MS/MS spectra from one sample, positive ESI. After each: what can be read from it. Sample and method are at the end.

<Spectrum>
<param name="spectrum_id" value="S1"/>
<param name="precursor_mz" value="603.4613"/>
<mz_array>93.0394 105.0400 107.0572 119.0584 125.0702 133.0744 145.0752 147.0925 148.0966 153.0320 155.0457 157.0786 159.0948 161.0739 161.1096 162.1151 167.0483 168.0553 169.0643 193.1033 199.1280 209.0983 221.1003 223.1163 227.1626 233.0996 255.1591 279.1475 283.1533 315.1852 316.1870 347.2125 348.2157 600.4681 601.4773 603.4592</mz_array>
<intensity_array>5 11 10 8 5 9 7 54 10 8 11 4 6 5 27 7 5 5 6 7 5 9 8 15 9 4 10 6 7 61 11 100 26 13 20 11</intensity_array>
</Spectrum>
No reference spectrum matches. Formula: undetermined. By mass alone: 168.0553 C10H6N3+, 155.0457 C6H7N2O3+. tR 10.2 min.

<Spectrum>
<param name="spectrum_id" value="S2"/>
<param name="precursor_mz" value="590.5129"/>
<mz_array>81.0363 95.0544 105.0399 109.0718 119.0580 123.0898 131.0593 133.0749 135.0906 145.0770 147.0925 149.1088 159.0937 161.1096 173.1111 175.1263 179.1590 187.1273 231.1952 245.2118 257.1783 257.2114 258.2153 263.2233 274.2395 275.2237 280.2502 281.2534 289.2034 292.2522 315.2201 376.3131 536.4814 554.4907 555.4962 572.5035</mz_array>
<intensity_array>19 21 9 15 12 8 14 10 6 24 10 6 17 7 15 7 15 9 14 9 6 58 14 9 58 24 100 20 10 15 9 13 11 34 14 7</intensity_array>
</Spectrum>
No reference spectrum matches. Formula: undetermined. Losses from the precursor: 2 H2O to 554.4907, 3 H2O to 536.4814. tR 10.0 min.

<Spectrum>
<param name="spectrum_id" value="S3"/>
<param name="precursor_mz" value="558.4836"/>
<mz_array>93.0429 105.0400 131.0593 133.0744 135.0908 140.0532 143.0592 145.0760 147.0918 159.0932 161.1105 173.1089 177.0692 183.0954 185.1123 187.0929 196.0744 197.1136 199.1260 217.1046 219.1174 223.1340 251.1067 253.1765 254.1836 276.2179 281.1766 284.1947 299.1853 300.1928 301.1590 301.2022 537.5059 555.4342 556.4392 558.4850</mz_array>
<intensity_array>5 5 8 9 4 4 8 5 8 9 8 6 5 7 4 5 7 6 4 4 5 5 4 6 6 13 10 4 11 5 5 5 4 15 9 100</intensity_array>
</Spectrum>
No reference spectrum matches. Formula: undetermined. tR 10.3 min.

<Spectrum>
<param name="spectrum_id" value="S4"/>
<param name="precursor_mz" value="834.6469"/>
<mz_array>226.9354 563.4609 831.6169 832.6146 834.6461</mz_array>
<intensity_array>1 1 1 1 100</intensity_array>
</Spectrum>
Best ion formula, uncertain: C47H89NNaO9+. This ion alone may not settle the call. tR 11.2 min.

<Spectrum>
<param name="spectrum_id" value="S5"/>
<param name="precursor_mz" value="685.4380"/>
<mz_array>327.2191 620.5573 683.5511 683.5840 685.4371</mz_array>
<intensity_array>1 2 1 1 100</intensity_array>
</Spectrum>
The ion is C42H63NaO4P+. This ion alone may not settle the call. tR 11.1 min.

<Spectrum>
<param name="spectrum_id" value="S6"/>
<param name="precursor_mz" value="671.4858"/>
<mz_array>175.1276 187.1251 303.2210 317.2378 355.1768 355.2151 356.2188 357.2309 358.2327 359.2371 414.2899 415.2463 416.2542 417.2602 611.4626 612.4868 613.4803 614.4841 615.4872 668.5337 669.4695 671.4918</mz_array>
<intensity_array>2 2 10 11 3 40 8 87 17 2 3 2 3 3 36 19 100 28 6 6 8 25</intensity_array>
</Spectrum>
Best ion formula, uncertain: C39H68NaO7+. This scan alone may not settle the call. tR 10.1 min.

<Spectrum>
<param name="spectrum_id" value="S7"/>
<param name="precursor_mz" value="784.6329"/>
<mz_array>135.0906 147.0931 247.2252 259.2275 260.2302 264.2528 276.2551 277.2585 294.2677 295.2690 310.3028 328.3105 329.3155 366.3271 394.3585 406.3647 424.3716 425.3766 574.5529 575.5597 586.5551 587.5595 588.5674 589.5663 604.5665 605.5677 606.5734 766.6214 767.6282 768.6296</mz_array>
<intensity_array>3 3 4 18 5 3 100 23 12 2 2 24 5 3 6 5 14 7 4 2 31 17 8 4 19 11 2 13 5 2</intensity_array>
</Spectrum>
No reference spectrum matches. Formula: undetermined. Losses from the precursor: H2O to 766.6214, C6H12O6 to 604.5665. tR 10.5 min.

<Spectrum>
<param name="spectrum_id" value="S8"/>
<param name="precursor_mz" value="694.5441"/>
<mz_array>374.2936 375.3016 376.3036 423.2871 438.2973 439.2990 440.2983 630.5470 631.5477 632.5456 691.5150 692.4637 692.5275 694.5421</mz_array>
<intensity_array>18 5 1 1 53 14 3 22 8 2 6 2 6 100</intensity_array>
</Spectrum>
Reads as inorganic or metal-containing ion. This scan alone may not settle the call. (p = 0.75). tR 10.8 min.

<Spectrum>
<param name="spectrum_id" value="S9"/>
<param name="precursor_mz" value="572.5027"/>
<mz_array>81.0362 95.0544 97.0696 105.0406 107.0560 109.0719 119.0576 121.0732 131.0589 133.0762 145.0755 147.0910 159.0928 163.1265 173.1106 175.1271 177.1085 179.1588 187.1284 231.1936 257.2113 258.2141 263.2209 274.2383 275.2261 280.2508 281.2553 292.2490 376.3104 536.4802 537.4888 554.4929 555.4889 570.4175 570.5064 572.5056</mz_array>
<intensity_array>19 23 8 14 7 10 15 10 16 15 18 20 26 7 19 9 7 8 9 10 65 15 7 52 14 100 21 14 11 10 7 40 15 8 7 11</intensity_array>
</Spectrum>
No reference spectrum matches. Formula: undetermined. By mass alone: 133.0762 C8H9N2+. tR 10.0 min.

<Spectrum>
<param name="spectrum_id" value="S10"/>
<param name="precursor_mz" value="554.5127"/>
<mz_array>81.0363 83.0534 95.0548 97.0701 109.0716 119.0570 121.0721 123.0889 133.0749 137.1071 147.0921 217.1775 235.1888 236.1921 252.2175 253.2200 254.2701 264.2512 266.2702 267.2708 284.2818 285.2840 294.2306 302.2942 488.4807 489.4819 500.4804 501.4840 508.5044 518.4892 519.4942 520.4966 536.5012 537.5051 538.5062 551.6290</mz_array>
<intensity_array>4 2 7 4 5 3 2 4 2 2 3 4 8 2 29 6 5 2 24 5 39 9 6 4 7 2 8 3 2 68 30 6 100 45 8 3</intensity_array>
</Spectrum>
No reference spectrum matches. Formula: undetermined. Losses from the precursor: H2O to 536.5012, 2 H2O to 518.4892. tR 10.2 min.

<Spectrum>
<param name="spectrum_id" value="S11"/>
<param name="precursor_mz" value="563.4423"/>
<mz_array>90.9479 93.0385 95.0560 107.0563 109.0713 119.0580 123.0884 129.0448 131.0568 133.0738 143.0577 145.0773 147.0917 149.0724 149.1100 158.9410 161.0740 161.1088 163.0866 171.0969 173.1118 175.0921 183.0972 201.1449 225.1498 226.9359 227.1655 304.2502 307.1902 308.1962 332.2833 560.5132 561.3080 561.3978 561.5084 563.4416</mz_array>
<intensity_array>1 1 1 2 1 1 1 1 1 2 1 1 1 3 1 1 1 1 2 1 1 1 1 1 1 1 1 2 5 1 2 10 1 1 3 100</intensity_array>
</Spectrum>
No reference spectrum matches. Formula: undetermined. By mass alone: 129.0448 C8H5N2+. tR 11.6 min.

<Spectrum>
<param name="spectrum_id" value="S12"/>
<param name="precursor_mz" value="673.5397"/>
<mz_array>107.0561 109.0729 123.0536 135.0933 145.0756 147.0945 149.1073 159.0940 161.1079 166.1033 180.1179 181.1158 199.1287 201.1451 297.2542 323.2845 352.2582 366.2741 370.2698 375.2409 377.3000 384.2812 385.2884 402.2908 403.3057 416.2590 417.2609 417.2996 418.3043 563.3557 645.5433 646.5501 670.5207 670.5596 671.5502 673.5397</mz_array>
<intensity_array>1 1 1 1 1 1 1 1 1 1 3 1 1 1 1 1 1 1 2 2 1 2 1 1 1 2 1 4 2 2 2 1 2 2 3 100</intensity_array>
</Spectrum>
Best ion formula, uncertain: C42H73O6+. This scan alone may not settle the call. tR 10.5 min.

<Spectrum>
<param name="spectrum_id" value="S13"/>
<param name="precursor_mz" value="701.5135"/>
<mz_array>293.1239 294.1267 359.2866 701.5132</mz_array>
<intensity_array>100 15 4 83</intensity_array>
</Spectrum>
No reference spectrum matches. Ranked ion formulas (unconfirmed): C38H73N2O7S+ 0.12. tR 12.0 min.

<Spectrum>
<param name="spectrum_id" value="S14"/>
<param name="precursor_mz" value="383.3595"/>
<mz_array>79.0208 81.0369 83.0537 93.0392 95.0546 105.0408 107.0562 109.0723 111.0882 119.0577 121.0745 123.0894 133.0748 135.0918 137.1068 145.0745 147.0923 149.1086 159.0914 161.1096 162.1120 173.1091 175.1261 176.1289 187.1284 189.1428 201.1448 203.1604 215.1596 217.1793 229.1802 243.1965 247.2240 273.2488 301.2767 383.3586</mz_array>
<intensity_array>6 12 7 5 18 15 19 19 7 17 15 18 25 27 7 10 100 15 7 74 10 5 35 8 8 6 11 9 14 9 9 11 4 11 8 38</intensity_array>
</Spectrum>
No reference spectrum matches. Formula: undetermined. By mass alone: 159.0914 C10H11N2+, 137.1068 C8H13N2+, 135.0918 C8H11N2+. tR 10.5 min.

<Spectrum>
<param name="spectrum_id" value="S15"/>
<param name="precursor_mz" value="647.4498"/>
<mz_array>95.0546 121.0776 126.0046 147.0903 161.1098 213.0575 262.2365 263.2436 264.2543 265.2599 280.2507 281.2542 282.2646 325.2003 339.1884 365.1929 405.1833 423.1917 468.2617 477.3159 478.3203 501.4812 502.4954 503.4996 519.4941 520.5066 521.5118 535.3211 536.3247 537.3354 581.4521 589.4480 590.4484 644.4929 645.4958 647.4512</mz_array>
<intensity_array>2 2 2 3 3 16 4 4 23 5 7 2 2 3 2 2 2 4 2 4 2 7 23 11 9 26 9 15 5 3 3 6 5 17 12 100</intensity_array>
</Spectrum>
Best ion formula, uncertain: C36H64NaO8+. This scan alone may not settle the call. Much of the strong signal is not assigned to this ion. tR 10.1 min.

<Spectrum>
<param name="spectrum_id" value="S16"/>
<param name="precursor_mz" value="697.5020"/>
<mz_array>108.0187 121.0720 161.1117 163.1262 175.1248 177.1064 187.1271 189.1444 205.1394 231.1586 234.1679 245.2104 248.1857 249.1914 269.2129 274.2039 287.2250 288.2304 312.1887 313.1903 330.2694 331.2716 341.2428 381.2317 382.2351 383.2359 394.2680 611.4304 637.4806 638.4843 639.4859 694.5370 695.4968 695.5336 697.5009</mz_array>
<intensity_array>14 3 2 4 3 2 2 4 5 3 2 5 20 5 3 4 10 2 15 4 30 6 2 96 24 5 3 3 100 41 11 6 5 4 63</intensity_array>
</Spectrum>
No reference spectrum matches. Formula: undetermined. Losses from the precursor: C2H4O2 to 637.4806. By mass alone: 108.0187 C4H2N3O+. tR 10.2 min.

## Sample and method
Species: Sarcophyton trocheliophorum
MS platform: maXis
Latitude and longitude as deposited: 7.31 N, 134.52 E
Extract: dichloromethane-methanol (1:1)
Method: C18 reverse phase, ESI positive, maXis
Material: soft coral tissue, dried
Title: Sarcophyton coral samples from Palau
